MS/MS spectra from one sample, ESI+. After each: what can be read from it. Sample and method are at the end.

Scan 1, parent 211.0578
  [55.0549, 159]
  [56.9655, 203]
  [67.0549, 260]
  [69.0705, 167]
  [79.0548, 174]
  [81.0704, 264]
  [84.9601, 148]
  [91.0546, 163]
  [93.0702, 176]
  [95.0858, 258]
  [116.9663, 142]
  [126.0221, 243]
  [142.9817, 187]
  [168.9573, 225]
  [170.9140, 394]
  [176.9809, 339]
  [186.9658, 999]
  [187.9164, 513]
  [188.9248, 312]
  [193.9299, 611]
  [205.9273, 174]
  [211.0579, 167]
Small ions: 81.0704 C6H9+, 79.0548 C6H7+, 69.0705 C5H9+, 67.0549 C5H7+, 55.0549 C4H7+. Eluted at 88 s.

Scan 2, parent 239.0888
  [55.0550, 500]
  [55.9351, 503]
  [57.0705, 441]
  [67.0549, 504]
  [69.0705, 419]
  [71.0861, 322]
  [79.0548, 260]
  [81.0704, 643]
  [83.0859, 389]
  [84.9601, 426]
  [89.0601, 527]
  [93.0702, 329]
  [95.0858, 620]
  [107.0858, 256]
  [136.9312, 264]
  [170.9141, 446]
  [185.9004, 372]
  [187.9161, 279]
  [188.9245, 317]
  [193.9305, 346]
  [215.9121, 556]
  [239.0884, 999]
Ion formula probably C10H16NaO5+. This spectrum alone may not be enough to confirm it. (p = 0.52). Eluted at 88 s.
Peak formulas, by exact mass: 55.0550 C4H7+ | 57.0705 C4H9+ | 67.0549 C5H7+ | 69.0705 C5H9+ | 71.0861 C5H11+ | 79.0548 C6H7+ | 81.0704 C6H9+ | 83.0859 C6H11+ | 89.0601 C4H9O2+ | 93.0702 C7H9+ | 95.0858 C7H11+ | 107.0858 C8H11+ | 239.0884 C10H16NaO5+ (precursor)

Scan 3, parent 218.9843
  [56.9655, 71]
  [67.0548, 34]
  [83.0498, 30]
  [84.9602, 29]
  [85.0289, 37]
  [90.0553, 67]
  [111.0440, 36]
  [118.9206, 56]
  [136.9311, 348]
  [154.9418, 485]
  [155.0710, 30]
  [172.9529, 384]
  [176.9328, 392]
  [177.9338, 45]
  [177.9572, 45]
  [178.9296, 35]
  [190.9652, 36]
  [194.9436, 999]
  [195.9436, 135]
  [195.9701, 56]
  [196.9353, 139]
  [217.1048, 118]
Likely inorganic or metal-containing ion. (p = 0.80). Eluted at 88 s.

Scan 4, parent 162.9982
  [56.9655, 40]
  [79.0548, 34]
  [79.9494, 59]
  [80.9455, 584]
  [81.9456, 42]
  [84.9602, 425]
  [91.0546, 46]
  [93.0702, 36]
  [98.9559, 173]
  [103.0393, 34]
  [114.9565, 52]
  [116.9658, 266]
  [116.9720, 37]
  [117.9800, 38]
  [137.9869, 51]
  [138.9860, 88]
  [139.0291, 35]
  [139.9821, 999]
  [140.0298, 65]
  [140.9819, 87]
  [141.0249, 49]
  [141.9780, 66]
Likely inorganic or metal-containing ion. (p = 0.80). Eluted at 88 s.

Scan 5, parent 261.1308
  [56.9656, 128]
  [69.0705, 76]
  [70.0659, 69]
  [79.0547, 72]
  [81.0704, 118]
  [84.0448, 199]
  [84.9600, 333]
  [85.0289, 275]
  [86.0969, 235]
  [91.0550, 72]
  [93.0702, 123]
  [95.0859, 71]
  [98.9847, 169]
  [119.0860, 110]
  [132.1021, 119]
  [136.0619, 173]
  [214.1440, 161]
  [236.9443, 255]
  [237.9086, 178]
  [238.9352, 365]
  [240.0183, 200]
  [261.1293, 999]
Small ions: 119.0860 C9H11+, 95.0859 C7H11+, 93.0702 C7H9+, 91.0550 C7H7+, 86.0969 C5H12N+, 84.0448 C4H6NO+, 81.0704 C6H9+, 79.0547 C6H7+, 69.0705 C5H9+. Often a marker: 91.0550 (benzyl or tropylium), 86.0969 (leucine or isoleucine immonium), 84.0448 (glutamate or glutamine fragment); isomers are possible. Eluted at 88 s.

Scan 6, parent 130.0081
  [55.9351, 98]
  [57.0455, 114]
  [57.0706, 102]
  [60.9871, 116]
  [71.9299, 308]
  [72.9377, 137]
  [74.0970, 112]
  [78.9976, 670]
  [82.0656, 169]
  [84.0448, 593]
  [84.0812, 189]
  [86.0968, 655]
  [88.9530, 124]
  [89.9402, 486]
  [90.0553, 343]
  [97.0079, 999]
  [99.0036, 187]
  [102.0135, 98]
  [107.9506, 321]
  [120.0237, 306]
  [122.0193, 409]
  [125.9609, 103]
Unknown. Eluted at 88 s.

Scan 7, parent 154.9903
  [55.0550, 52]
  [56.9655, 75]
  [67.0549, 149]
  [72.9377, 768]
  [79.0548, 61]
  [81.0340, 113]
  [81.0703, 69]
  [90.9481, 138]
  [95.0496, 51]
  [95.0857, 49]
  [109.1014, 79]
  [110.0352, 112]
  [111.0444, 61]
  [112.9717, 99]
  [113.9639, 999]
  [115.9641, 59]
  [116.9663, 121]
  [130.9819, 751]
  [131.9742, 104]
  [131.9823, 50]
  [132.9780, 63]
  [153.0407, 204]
Likely iron adduct ion: FeC4H7N2O+. This scan alone may not settle the call. (p = 0.92). Eluted at 89 s.

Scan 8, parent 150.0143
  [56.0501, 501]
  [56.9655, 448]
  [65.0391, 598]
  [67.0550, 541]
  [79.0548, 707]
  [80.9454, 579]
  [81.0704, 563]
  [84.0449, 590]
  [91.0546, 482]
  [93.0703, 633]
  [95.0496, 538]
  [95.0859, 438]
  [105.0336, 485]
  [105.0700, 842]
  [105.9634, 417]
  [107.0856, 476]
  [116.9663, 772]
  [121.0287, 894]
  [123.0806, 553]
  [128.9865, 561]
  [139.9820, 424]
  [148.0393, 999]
Unknown. Eluted at 89 s.

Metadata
Organism or sample type: Mus musculus
Mass spectrometer: Q Exactive
Run details: method: C8 column, positive mode, Q Exactive; material: heart slices
Study: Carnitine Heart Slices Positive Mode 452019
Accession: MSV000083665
